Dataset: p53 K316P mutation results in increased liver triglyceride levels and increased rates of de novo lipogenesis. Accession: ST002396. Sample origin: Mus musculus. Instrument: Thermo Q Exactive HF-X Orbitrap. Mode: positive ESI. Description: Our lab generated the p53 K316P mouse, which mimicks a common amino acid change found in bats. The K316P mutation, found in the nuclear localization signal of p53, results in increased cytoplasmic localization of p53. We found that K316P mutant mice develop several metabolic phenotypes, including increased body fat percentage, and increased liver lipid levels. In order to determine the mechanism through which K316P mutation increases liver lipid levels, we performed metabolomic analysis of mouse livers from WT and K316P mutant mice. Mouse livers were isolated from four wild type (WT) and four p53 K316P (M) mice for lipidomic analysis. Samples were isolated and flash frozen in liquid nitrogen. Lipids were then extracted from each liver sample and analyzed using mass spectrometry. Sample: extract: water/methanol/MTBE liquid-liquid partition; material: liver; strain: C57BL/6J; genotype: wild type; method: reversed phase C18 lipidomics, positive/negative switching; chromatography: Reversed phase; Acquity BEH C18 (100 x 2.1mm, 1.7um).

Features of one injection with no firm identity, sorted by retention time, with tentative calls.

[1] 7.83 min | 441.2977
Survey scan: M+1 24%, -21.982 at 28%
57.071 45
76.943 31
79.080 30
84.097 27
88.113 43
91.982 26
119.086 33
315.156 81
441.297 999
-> Tentative composition C26H42NaO4+.

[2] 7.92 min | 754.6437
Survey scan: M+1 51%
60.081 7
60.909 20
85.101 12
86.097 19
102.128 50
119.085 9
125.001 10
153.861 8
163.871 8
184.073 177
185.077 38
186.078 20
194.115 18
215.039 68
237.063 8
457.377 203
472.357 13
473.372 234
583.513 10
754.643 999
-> Low-mass fragments fit 102.128 C6H16N+, 86.097 C5H12N+. Formula: undetermined. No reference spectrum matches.

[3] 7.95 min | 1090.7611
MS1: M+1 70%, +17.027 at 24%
86.097 312 C5H12N+
100.040 86 C4H6NO2+
100.112 635 C6H14N+
114.092 539 C6H12NO+
128.107 255 C7H14NO+
142.086 918 C7H12NO2+
156.102 620 C8H14NO2+
157.097 101 C7H13N2O2+
171.149 309 C9H19N2O+
182.117 102 C10H16NO2+
185.128 147 C9H17N2O2+
199.144 834 C10H19N2O2+
210.149 216 C12H20NO2+
224.164 999 C13H22NO2+
228.134 252 C8H16N6O2+•
241.190 99
269.187 135 C14H25N2O3+
270.182 310 C13H24N3O3+
298.213 474
312.226 84
323.233 297
341.217 292
355.233 188
368.291 106 C20H38N3O3+
397.280 278
425.312 557
454.299 97
468.318 137
510.364 80
524.379 144
567.386 296
581.401 215
637.460 121 C39H61N2O5+
694.483 278
963.648 80
1090.768 121 precursor
-> C55H100N11O11+; most likely C55H99N11O11 as [M+H]+. No structure assigned.
Chance of each structure for C55H99N11O11 [M+H]+: CCC1NC(=O)CN(C)C(=O)C(C(C)C)N(C)C(=O)C(CC(C)C)N(C)C(=O)C(CC(C)C)N(C)C(=O)C(C)NC(=O)C(C)NC(=O)C(CC(C)C)N(C)C(=O)C(C(C)C)NC(=O)C(CC(C)C)N(C)C(=O)CN(C)C1=O (0.17) | not listed (0.83)

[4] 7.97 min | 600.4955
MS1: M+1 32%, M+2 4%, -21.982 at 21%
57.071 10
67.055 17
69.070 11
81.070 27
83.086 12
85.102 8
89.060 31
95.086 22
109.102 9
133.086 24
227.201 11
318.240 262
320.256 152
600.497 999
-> Low-mass fragments fit 133.086 C6H13O3+, 95.086 C7H11+, 89.060 C4H9O2+, 81.070 C6H9+, 67.055 C5H7+. Tentative formulas, best first: C33H66N3O6+ 0.09. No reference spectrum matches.

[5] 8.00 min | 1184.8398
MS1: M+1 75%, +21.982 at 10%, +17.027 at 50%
86.097 113 C5H12N+
89.060 181
100.112 713 C6H14N+
114.092 237 C6H12NO+
128.107 333 C7H14NO+
142.086 359 C7H12NO2+
156.102 585 C8H14NO2+
166.123 86 C10H16NO+
171.149 323 C9H19N2O+
194.119 272 C11H16NO2+
199.144 856 C10H19N2O2+
210.149 364 C12H20NO2+
223.180 376 C11H21N5+•
224.164 999 C13H22NO2+
226.089 84
228.147 86 C9H18N5O2+
251.009 74
251.176 443 C14H23N2O2+
270.181 241 C13H24N3O3+
298.212 555 C13H26N6O2+•
322.212 657
323.232 465 C14H27N8O+
364.257 120
378.274 100 C17H32N9O+
397.279 326
425.313 764
435.294 204 C18H39N6O6+
449.312 272
477.342 156
548.380 191
675.362 96
675.471 459
706.947 128
788.559 153
821.585 97 C37H77N10O10+
-> Tentatively CC=CCC(C)C=C1C(=O)NC(CC)C(=O)N(C)CC(=O)N(C)C(CC(C)C)C(=O)NC(C(C)C)C(=O)N(C)C(CC(C)C)C(=O)NC(C)C(=O)NC(C)C(=O)N(C)C(CC(C)C)C(=O)N(C)C(CC(C)C)C(=O)N(C)C(C(C)C)C(=O)N1C or a related isomer (C62H109N11O11, [M+H]+).
Chance of each structure: CC=CCC(C)C=C1C(=O)NC(CC)C(=O)N(C)CC(=O)N(C)C(CC(C)C)C(=O)NC(C(C)C)C(=O)N(C)C(CC(C)C)C(=O)NC(C)C(=O)NC(C)C(=O)N(C)C(CC(C)C)C(=O)N(C)C(CC(C)C)C(=O)N(C)C(C(C)C)C(=O)N1C as [M+H]+ (0.21) | CC=CCC(C)C1CC(C)C2C(=O)N(C)C1C(=O)NC(CC)C(=O)N(C)CC(=O)N(C)C(CC(C)C)C(=O)NC(C(C)C)C(=O)N(C)C(CC(C)C)C(=O)NC(C)C(=O)NC(C)C(=O)N(C)C(CC(C)C)C(=O)N(C)C(CC(C)C)C(=O)N2C as [M+H]+ (0.05) | Isocyclosporin A, CC=CCC(C)C1OC(=O)C(C(C)C)N(C)C(=O)C(CC(C)C)N(C)C(=O)C(CC(C)C)N(C)C(=O)C(C)NC(=O)C(C)NC(=O)C(CC(C)C)N(C)C(=O)C(C(C)C)NC(=O)C(CC(C)C)N(C)C(=O)CN(C)C(=O)C(CC)NC(=O)C1NC as [M+H-H2O]+ (0.03) | not listed (0.71)

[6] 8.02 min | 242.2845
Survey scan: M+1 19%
142.159 31 C9H20N+
184.206 9 C12H26N+
186.222 22 C12H28N+
242.284 999 precursor
-> [M]+ of C16H36N; probably Tetrabutylammonium, CCCC[N+](CCCC)(CCCC)CCCC or a near isomer. Likely class: Organonitrogen compounds.
Chance of each structure for C16H36N [M]+: Tetrabutylammonium, CCCC[N+](CCCC)(CCCC)CCCC (0.48) | not listed (0.52)

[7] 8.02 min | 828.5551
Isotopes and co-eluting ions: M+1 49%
86.097 84 C5H12N+
125.000 40
184.074 999 C5H15NO4P+
-> Probably PC 40:9, C48H78NO8P, as [M+H]+.

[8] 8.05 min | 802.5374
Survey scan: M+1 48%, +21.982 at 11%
86.097 90 C5H12N+
125.000 32
184.073 999 C5H15NO4P+
-> C46H77NO8P+; most likely C46H76NO8P as [M+H]+. No structure assigned.

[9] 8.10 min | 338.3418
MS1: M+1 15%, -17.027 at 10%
55.055 200 C4H7+
57.034 85 C3H5O+
57.071 309 C4H9+
67.055 201 C5H7+
69.071 417 C5H9+
71.086 197 C5H11+
81.071 354 C6H9+
82.074 67
83.086 498 C6H11+
85.102 136 C6H13+
93.071 105 C7H9+
95.086 368 C7H11+
96.090 71
97.065 103 C6H9O+
97.102 426 C7H13+
100.076 143 C5H10NO+
107.086 114 C8H11+
109.102 212 C8H13+
111.081 112 C7H11O+
111.118 230 C8H15+
114.092 165 C6H12NO+
121.102 140 C9H13+
123.117 154 C9H15+
125.097 97 C8H13O+
125.133 111 C9H17+
128.108 109 C7H14NO+
135.117 220 C10H15+
137.133 61 C10H17+
139.112 72 C9H15O+
142.123 69 C8H16NO+
149.133 157 C11H17+
156.138 61 C9H18NO+
163.148 156 C12H19+
303.305 291 C22H39+
321.316 238 C22H41O+
338.342 999 precursor
-> C22H44NO+; most likely C22H43NO as [M+H]+. No structure assigned. Likely class: Fatty Acyls.

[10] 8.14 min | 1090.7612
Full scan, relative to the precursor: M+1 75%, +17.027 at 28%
86.097 259 C5H12N+
100.113 565 C6H14N+
114.092 433 C6H12NO+
128.107 305 C7H14NO+
142.086 850 C7H12NO2+
156.102 538 C8H14NO2+
157.097 69 C7H13N2O2+
171.150 260 C9H19N2O+
182.118 100 C10H16NO2+
185.129 115 C9H17N2O2+
199.144 699 C10H19N2O2+
210.149 252 C12H20NO2+
224.165 999 C13H22NO2+
227.175 78
228.135 195 C10H18N3O3+
241.192 69 C13H25N2O2+
269.185 182 C10H21N8O+
270.181 254 C13H24N3O3+
284.197 77
298.214 370 C15H28N3O3+
323.233 323 C18H31N2O3+
326.245 102 C17H32N3O3+
341.220 273
355.235 163
368.292 75 C20H38N3O3+
397.281 313
425.313 441
454.303 161
468.321 177
510.365 107
524.386 176
567.390 249
581.404 187
637.464 113
694.488 323
963.643 87
-> C55H100N11O11+; most likely C55H99N11O11 as [M+H]+. No structure assigned.
Chance of each structure for C55H99N11O11 [M+H]+: CCC1NC(=O)CN(C)C(=O)C(C(C)C)N(C)C(=O)C(CC(C)C)N(C)C(=O)C(CC(C)C)N(C)C(=O)C(C)NC(=O)C(C)NC(=O)C(CC(C)C)N(C)C(=O)C(C(C)C)NC(=O)C(CC(C)C)N(C)C(=O)CN(C)C1=O (0.17) | not listed (0.83)

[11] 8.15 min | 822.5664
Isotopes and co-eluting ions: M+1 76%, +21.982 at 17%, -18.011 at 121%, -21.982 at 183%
86.097 104 C5H12N+
125.000 34
184.074 999 C5H15NO4P+
639.497 121 C34H72O8P+
763.486 46
-> C46H81NO9P+; most likely C46H80NO9P as [M+H]+. No structure assigned.

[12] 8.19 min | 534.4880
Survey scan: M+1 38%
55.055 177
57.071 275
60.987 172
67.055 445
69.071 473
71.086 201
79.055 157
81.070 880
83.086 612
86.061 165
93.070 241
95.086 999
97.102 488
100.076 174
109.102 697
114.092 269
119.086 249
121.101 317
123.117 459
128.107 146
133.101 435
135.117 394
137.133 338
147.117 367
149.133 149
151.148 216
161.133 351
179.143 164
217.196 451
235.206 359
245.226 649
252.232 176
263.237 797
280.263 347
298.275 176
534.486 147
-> Low-mass fragments fit 161.133 C12H17+, 151.148 C11H19+, 149.133 C11H17+, 147.117 C11H15+, 137.133 C10H17+, 135.117 C10H15+, 133.101 C10H13+, 128.107 C7H14NO+, 123.117 C9H15+, 121.101 C9H13+, 119.086 C9H11+, 114.092 C6H12NO+, 109.102 C8H13+, 100.076 C5H10NO+, 97.102 C7H13+, 95.086 C7H11+, 93.070 C7H9+, 86.061 C4H8NO+, 83.086 C6H11+, 81.070 C6H9+, 79.055 C6H7+, 71.086 C5H11+, 69.071 C5H9+, 67.055 C5H7+, 57.071 C4H9+, 55.055 C4H7+. Formula: undetermined. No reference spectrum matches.

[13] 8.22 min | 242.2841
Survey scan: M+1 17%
142.159 31 C9H20N+
184.206 10 C12H26N+
186.222 21 C12H28N+
242.284 999 precursor
-> [M]+ of C16H36N; probably Tetrabutylammonium, CCCC[N+](CCCC)(CCCC)CCCC or a near isomer.
Chance of each structure for C16H36N [M]+: Tetrabutylammonium, CCCC[N+](CCCC)(CCCC)CCCC (0.48) | not listed (0.52)

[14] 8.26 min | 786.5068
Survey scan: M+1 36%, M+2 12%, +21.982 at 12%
55.055 60 C4H7+
60.985 74
67.055 233 C5H7+
69.071 69 C5H9+
79.055 281 C6H7+
81.070 215 C6H9+
83.086 45 C6H11+
86.097 41 C5H12N+
89.060 46
91.055 229 C7H7+
93.070 286 C7H9+
95.086 222 C7H11+
97.101 38
105.070 199 C8H9+
107.086 176 C8H11+
109.101 78 C8H13+
117.070 97 C9H9+
119.086 152 C9H11+
121.102 163 C9H13+
129.070 40 C10H9+
131.086 149 C10H11+
133.101 118 C10H13+
135.117 97 C10H15+
143.086 53 C11H11+
145.101 108 C11H13+
147.117 45 C11H15+
149.132 45 C11H17+
159.117 52 C12H15+
161.133 71 C12H17+
173.133 44 C13H17+
184.074 459 C5H15NO4P+
311.294 38
335.258 71 C21H35O3+
510.052 35
543.080 34
645.488 999
-> The ion is C45H73NO8P+. Likely class: Glycerophospholipids.

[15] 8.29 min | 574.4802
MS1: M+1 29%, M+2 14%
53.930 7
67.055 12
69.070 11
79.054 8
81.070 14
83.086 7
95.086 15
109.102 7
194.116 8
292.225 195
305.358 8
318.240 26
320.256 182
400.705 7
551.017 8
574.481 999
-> Low-mass fragments fit 95.086 C7H11+, 81.070 C6H9+, 69.070 C5H9+, 67.055 C5H7+. Formula: undetermined. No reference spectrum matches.

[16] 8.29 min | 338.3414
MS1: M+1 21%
55.055 109 C4H7+
57.071 291 C4H9+
60.985 41
67.055 134 C5H7+
69.070 326 C5H9+
71.086 187 C5H11+
81.070 268 C6H9+
83.086 393 C6H11+
85.102 122 C6H13+
86.060 61 C4H8NO+
93.070 69 C7H9+
95.086 278 C7H11+
97.065 121 C6H9O+
97.102 381 C7H13+
100.076 142 C5H10NO+
107.086 94 C8H11+
109.101 197 C8H13+
111.081 113 C7H11O+
111.117 180 C8H15+
114.092 140 C6H12NO+
121.102 150 C9H13+
123.117 105 C9H15+
125.096 82 C8H13O+
125.133 83 C9H17+
128.107 114 C7H14NO+
135.117 188 C10H15+
139.111 88 C9H15O+
142.122 66 C8H16NO+
149.132 155 C11H17+
153.127 48 C10H17O+
163.148 87 C12H19+
177.163 53
256.263 41
303.305 286 C22H39+
321.315 316 C22H41O+
338.341 999 precursor
-> C22H44NO+; most likely C22H43NO as [M+H]+. No structure assigned.
